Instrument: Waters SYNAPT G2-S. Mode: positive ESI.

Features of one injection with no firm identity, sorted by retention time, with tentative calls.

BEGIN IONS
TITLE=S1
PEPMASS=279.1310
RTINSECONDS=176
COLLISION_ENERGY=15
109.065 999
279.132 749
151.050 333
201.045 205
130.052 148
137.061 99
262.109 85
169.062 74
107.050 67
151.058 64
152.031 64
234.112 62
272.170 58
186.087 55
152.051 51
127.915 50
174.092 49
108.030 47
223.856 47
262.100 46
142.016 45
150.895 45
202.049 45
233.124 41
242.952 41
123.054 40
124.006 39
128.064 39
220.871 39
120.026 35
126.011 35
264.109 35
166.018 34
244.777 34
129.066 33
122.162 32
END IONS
Best ion formula, uncertain: C12H20N2NaO4+. Another ion of the same compound would help confirm this.
Peaks: 107.050 C7H7O+ | 108.030 C2H6NO4+ | 109.065 C7H9O+ | 123.054 C6H7N2O+ | 137.061 C8H9O2+ | 151.050 C7H7N2O2+ | 152.031 C5H7NNaO3+ | 174.092 C11H12NO+ | 234.112 C11H17NNaO3+ | 279.132 precursor

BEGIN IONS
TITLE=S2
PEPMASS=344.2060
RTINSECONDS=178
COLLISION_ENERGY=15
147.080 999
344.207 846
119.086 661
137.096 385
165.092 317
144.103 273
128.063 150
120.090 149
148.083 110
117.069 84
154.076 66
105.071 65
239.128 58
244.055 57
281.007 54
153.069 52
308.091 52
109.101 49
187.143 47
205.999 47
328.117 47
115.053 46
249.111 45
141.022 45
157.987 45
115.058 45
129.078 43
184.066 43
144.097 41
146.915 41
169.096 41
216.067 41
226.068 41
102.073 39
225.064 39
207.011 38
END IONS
A weak lead: CAR 10:2;O2, C17H29NO6, [M+H]+. This scan alone may not settle the call.
Peaks: 105.071 C8H9+ | 109.101 C8H13+ | 117.069 C9H9+ | 119.086 C9H11+ | 137.096 C9H13O+ | 144.103 C7H14NO2+ | 147.080 C10H11O+ | 153.069 C12H9+ | 165.092 C10H13O2+ | 239.128 C13H19O4+ | 249.111 C14H17O4+ | 344.207 precursor

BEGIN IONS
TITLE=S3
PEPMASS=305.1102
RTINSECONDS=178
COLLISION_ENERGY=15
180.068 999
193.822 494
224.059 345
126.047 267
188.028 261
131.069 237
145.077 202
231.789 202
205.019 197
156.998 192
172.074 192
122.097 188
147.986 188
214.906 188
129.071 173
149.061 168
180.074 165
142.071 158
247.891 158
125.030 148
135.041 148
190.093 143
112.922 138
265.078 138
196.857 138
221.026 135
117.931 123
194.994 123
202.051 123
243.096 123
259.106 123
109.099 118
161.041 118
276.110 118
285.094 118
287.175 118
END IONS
Mass differences fit CH2O2 to 259.106. By mass alone: 122.097 C8H12N+.

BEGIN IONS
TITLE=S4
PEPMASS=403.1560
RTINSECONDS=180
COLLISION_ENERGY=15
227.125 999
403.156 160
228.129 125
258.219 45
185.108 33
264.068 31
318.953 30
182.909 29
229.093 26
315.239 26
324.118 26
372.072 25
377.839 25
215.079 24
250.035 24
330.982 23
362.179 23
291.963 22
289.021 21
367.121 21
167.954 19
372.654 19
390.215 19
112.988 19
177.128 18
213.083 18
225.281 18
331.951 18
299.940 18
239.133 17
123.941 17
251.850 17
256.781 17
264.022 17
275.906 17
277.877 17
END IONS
Ion formula C16H28NaO10+; adduct and structure open. This scan alone may not settle the call.
Peaks: 227.125 C10H20NaO4+ | 403.156 precursor

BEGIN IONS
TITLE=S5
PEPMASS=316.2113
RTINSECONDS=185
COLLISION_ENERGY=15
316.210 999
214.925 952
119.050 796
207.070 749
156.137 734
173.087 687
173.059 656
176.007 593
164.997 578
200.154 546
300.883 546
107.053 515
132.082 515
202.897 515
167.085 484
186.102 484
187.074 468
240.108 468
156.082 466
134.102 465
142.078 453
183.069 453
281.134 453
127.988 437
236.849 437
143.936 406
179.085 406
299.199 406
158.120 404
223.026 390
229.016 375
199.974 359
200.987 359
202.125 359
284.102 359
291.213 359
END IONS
Best ion formula, uncertain: C16H30NO5+. This scan alone may not settle the call. Much of the strong signal is not assigned to this ion.

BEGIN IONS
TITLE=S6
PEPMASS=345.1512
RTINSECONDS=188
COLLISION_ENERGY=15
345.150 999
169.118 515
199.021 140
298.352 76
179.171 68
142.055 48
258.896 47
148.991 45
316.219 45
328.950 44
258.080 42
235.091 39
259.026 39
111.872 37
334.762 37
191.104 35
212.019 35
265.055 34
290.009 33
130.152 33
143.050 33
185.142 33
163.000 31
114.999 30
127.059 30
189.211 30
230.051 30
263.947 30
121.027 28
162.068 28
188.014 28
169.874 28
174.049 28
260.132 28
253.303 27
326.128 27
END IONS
Best ion formula, uncertain: C14H26NaO8+.

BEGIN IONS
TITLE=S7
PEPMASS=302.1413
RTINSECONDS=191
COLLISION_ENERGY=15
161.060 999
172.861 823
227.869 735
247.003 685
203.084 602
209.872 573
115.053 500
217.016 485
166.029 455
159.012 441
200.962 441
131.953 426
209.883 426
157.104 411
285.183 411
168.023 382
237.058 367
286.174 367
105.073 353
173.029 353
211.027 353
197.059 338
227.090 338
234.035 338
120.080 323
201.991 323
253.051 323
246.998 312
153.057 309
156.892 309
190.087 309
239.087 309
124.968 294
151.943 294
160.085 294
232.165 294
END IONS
Best ion formula, uncertain: C17H20NO4+. This scan alone may not settle the call. Much of the strong signal is not assigned to this ion.

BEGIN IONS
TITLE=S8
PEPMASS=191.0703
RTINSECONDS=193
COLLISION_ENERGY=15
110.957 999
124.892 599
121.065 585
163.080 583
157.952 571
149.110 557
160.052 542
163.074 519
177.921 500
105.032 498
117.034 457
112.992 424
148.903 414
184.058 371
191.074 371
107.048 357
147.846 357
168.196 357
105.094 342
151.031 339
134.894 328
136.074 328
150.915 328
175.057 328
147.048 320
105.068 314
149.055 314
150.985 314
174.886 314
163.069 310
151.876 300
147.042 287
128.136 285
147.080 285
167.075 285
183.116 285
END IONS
Best ion formula, uncertain: C11H11O3+. This scan alone may not settle the call. Much of the strong signal is not assigned to this ion.

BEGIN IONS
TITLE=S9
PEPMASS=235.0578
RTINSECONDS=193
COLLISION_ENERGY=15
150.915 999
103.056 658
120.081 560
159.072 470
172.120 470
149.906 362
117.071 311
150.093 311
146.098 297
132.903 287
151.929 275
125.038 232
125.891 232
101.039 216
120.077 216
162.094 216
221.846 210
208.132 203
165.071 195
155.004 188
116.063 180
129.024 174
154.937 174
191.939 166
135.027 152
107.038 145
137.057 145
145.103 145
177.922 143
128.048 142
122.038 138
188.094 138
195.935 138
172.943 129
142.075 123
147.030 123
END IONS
No annotation.

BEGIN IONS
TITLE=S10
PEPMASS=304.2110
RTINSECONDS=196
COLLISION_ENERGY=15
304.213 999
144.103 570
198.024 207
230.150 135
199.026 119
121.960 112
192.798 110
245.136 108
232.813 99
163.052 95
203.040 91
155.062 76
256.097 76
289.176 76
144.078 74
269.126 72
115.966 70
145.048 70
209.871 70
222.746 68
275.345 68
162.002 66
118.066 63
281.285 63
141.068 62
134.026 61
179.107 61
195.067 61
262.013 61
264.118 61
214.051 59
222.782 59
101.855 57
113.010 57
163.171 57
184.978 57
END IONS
Best ion formula, uncertain: C15H30NO5+. This scan alone may not settle the call.

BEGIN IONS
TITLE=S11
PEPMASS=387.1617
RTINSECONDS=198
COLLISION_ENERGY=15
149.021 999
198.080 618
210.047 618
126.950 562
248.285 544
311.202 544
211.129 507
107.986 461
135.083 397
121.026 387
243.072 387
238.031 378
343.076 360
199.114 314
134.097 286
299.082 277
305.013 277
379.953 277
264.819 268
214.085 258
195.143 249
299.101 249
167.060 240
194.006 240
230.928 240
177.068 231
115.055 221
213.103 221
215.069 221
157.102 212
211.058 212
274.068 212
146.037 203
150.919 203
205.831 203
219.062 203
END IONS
Ion formula C16H28NaO9+; adduct and structure open. This scan alone may not settle the call. Much of the strong signal is not assigned to this ion.

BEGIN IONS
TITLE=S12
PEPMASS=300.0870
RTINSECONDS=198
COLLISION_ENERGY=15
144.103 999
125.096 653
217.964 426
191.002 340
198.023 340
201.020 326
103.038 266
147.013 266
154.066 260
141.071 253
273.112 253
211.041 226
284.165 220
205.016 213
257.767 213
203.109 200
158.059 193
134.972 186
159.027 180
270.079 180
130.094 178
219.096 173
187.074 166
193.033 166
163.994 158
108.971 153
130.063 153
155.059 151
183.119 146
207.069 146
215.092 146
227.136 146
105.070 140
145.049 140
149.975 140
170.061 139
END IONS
By mass alone: 144.103 C7H14NO2+, 141.071 C11H9+, 105.070 C8H9+.

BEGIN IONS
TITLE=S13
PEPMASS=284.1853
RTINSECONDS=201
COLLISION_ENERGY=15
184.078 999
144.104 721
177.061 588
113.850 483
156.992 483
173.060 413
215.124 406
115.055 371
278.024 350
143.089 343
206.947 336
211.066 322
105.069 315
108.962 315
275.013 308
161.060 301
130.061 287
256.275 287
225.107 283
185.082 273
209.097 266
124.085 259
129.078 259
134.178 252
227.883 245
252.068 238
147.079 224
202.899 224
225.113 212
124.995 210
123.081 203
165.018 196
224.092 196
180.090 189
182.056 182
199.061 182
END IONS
Best ion formula, uncertain: C15H26NO4+. This scan alone may not settle the call. Much of the strong signal is not assigned to this ion.

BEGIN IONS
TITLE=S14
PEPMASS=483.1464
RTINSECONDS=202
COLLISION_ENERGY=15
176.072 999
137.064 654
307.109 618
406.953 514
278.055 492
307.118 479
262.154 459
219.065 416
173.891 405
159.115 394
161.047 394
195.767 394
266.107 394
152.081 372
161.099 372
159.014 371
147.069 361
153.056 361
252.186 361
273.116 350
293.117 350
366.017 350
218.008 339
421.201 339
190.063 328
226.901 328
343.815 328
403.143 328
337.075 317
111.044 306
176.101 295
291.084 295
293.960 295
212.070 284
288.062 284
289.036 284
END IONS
Best ion formula, uncertain: C20H28NaO12+. This scan alone may not settle the call.

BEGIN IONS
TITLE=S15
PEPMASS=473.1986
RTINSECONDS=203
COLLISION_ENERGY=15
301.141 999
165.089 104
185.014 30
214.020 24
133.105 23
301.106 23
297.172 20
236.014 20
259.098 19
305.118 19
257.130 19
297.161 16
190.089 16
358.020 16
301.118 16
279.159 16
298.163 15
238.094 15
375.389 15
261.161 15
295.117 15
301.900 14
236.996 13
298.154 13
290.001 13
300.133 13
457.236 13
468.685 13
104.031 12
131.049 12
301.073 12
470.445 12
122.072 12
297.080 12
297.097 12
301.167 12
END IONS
Best ion formula, uncertain: C20H34NaO11+. This scan alone may not settle the call.
